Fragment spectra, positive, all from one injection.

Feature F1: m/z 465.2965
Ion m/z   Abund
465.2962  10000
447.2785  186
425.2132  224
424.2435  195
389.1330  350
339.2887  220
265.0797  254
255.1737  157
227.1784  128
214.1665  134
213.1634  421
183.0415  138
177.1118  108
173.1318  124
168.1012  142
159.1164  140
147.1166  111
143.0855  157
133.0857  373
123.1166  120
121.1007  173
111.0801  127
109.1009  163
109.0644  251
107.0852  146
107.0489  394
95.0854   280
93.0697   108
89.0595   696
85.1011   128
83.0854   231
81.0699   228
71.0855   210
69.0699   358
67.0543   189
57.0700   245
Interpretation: Ion C23H46O7P+, likely [M+H]+ of C23H45O7P; structure open. A better scan would help confirm this. Retention time: 7.6 min.
Annotated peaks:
- 465.2962 C23H46O7P+ precursor
- 339.2887 C21H39O3+
- 255.1737 C18H23O+
- 227.1784 C17H23+
- 213.1634 C16H21+
- 183.0415 C5H12O5P+
- 177.1118 C8H17O4+
- 173.1318 C13H17+
- 159.1164 C12H15+
- 147.1166 C11H15+
- 143.0855 C11H11+
- 133.0857 C6H13O3+
- 123.1166 C9H15+
- 121.1007 C9H13+
- 111.0801 C7H11O+
- 109.1009 C8H13+
- 109.0644 C7H9O+
- 107.0852 C8H11+
- 107.0489 C7H7O+
- 95.0854 C7H11+
- 93.0697 C7H9+
- 89.0595 C4H9O2+
- 85.1011 C6H13+
- 83.0854 C6H11+
- 81.0699 C6H9+
- 71.0855 C5H11+
- 69.0699 C5H9+
- 67.0543 C5H7+
- 57.0700 C4H9+
Structure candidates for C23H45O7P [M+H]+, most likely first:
- CCCCCCCCC=CCCCCCCCC(=O)OCC(O)COP(=O)(O)OCC: 0.17
- CCCCCCCCC=CCCCCCCCC(=O)OCC(O)COP(=O)(OC)OC: 0.04
- none of these: 0.79

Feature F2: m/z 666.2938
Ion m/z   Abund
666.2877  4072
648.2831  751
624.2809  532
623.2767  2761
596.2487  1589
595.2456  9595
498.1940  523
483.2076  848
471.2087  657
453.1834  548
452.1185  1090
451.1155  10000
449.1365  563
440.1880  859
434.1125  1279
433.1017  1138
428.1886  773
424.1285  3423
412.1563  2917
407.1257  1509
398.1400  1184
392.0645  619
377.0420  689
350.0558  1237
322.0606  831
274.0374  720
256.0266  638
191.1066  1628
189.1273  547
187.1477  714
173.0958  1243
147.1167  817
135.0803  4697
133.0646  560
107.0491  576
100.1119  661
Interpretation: By mass alone: 147.1167 C11H15+, 135.0803 C9H11O+, 107.0491 C7H7O+, 100.1119 C6H14N+. Retention time: 7.6 min.

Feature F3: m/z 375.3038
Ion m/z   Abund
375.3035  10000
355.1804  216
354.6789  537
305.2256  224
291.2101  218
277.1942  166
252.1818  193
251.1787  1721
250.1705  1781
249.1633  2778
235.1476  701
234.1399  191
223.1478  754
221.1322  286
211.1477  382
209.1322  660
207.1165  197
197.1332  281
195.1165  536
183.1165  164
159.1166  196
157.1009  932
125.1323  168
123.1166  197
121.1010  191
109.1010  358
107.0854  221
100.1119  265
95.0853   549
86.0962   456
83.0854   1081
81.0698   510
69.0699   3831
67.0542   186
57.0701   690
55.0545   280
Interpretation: By mass alone: 159.1166 C12H15+, 157.1009 C12H13+, 123.1166 C9H15+, 109.1010 C8H13+, 107.0854 C8H11+, 100.1119 C6H14N+, 95.0853 C7H11+, 86.0962 C5H12N+, 83.0854 C6H11+, 81.0698 C6H9+, 69.0699 C5H9+, 57.0701 C4H9+, 55.0545 C4H7+. Retention time: 7.6 min.

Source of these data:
MS platform: Q Exactive
Study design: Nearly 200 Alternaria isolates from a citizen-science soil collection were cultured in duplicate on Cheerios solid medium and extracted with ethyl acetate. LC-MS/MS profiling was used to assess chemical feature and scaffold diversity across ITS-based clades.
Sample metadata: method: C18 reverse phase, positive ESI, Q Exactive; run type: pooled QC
Title: Chemical and Genetic Fungal Diversity
